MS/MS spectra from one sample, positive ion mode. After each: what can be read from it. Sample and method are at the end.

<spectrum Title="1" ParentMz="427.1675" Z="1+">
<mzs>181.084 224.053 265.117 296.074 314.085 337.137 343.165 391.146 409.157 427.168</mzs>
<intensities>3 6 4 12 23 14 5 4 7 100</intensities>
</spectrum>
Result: Precursor loses H2O to 409.157, 2 H2O to 391.146, C6H10O5 to 265.117. No formula scored well. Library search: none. tR 1.5 min.

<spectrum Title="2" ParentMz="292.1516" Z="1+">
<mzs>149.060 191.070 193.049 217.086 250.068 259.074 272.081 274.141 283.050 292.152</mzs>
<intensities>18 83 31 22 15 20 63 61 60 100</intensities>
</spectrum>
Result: Precursor loses H2O to 274.141. No formula scored well. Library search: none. tR 2.8 min.

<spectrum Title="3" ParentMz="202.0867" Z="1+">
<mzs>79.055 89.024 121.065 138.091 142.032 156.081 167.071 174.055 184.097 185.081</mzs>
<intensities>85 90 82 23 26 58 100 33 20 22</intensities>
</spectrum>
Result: Ion formula probably C12H12NO2+. tR 0.6 min.

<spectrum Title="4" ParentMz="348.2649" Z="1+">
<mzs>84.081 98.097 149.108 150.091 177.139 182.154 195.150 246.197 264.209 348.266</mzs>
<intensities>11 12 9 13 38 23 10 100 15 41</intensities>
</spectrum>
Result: Likely formula C20H33N3O2 ([M+H]+, ion C20H34N3O2+). Estimated probability 0.86. tR 2.3 min.
Assigned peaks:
348.266 precursor
246.197 C15H24N3+
195.150 C11H19N2O+
182.154 C11H20NO+
177.139 C11H17N2+
150.091 C9H12NO+
149.108 C9H13N2+
98.097 C6H12N+
84.081 C5H10N+

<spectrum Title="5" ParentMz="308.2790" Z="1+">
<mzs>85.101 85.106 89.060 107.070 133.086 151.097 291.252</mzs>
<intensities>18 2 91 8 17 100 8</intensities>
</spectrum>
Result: Tentatively 2-[2-(2-decoxyethoxy)ethoxy]ethanol, CCCCCCCCCCOCCOCCOCCO or a related isomer (C16H34O4, [M+NH4]+). Likely class: Organooxygen compounds. Estimated probability 0.56. tR 5.2 min.
Chance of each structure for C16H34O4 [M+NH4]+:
2-[2-(2-decoxyethoxy)ethoxy]ethanol, CCCCCCCCCCOCCOCCOCCO, p=0.56
2-[2-[2-(8-methylnonoxy)ethoxy]ethoxy]ethanol, CC(C)CCCCCCCOCCOCCOCCO, p=0.11
something else, p=0.33
Assigned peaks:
291.252 C16H35O4+
151.097 C6H15O4+
107.070 C4H11O3+
85.101 C6H13+

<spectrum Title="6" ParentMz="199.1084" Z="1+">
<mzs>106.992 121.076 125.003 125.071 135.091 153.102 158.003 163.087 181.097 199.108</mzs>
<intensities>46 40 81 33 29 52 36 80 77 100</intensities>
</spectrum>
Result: Likely formula C9H14N2O3 ([M+H]+, ion C9H15N2O3+). Estimated probability 0.82. tR 0.6 min.
Chance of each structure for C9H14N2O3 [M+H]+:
2-Methyl-3-(2',3',4'-trihydroxybutyl)pyrazine, Cc1nccnc1CC(O)C(O)CO, p=0.13
something else, p=0.87
Assigned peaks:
199.108 precursor
181.097 C9H13N2O2+
163.087 C9H11N2O+
153.102 C8H13N2O+
135.091 C8H11N2+
125.071 C6H9N2O+
121.076 C7H9N2+

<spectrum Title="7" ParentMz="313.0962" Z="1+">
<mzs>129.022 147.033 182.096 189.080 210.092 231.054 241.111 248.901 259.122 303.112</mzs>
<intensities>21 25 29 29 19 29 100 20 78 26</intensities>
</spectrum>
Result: Reads as calcium adduct ion (CaC14H20NO3Na+). Estimated probability 0.54. tR 3.3 min.

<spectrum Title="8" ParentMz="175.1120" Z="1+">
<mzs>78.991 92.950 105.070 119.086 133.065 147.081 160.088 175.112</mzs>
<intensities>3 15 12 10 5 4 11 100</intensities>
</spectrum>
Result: Likely formula C12H14O ([M+H]+, ion C12H15O+). Estimated probability 0.91. tR 4.2 min.
Chance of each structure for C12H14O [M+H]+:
11,12,13-Trinor-1(5),6,9-guaiatrien-8-one, Cc1cc(=O)ccc2c1CCC2C, p=0.10
3-ethenyl-1,3-dimethylbicyclo[2.2.2]octa-5,7-dien-2-one, C=CC1(C)C(=O)C2(C)C=CC1C=C2, p=0.10
5,7-dimethyl-3,4-dihydro-2H-naphthalen-1-one, Cc1cc(C)c2c(c1)C(=O)CCC2, p=0.03
something else, p=0.77
Assigned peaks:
175.112 precursor
160.088 C11H12O+•
147.081 C10H11O+
133.065 C9H9O+
119.086 C9H11+
105.070 C8H9+

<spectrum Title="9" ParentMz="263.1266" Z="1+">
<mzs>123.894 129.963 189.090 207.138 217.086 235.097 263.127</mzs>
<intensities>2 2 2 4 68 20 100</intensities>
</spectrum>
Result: Ion formula probably C15H19O4+. Estimated probability 0.53. tR 3.2 min.
Assigned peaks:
263.127 precursor
235.097 C13H15O4+
217.086 C13H13O3+
207.138 C13H19O2+

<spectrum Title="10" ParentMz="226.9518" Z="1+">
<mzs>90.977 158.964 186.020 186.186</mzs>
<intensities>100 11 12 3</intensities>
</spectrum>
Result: Reads as salt cluster ion (C3HO4F3Na3+). Estimated probability 0.97. tR 6.2 min.

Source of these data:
Source: Bacillus subtilis
Acquired on: Q Exactive
Project: Bacillus-Fungus interaction IV
MassIVE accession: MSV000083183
